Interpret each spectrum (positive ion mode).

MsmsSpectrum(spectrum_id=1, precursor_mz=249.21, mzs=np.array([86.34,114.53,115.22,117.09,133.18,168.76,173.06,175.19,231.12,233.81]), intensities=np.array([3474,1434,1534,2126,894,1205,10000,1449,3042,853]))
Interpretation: Best ion formula, uncertain: C13H29O4+. The call may need more than this one scan. Retention 34.2 min. Energy setting: 35.

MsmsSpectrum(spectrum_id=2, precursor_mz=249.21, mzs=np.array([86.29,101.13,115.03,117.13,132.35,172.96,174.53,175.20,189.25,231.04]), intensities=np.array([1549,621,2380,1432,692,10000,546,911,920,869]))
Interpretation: Best ion formula, uncertain: C13H29O4+. The call may need more than this one scan. Retention 35.7 min. Energy setting: 35.

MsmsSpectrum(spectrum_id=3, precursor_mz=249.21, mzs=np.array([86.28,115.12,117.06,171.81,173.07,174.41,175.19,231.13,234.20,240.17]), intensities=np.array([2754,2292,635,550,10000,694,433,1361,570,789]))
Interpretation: Best ion formula, uncertain: C13H29O4+. The call may need more than this one scan. Retention 38.1 min. Energy setting: 35.

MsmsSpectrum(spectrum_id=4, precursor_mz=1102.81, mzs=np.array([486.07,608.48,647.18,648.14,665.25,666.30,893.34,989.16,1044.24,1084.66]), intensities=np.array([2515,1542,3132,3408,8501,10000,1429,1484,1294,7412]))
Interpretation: Likely multiply charged ion. This ion alone may not settle the call. The spectrum may be mixed. Retention 39.2 min. Energy setting: 35.

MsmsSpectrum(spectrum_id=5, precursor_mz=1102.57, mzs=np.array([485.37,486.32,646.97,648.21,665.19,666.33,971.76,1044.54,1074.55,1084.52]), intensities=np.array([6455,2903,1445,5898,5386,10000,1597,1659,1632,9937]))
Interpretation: Likely multiply charged ion. This ion alone may not settle the call. The spectrum may be mixed. Retention 39.3 min. Energy setting: 35.

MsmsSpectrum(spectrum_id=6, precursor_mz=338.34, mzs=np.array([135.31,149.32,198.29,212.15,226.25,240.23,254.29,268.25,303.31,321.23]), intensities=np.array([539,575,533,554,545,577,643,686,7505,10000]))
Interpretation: Best ion formula, uncertain: C22H44NO+. The call may need more than this one scan. Retention 41.8 min. Energy setting: 35.

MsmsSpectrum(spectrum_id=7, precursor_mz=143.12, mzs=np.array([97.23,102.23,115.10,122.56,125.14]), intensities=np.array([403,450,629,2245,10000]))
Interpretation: Best ion formula, uncertain: C7H15N2O+. The call may need more than this one scan. Retention 44.4 min. Energy setting: 35.

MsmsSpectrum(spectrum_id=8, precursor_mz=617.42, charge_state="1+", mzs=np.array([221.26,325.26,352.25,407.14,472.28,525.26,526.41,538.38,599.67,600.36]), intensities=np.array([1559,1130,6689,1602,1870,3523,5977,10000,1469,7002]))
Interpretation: Best ion formula, uncertain: C40H57O5+. The call may need more than this one scan. Retention 51.2 min. Energy setting: 35.

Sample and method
Study organism: Spinacia oleracea
MS platform: LTQ-FT (Thermo Fisher Scientific)
Sample: organism: Spinacia oleracea; cultivar: Nihon; tissue: leaf
Study: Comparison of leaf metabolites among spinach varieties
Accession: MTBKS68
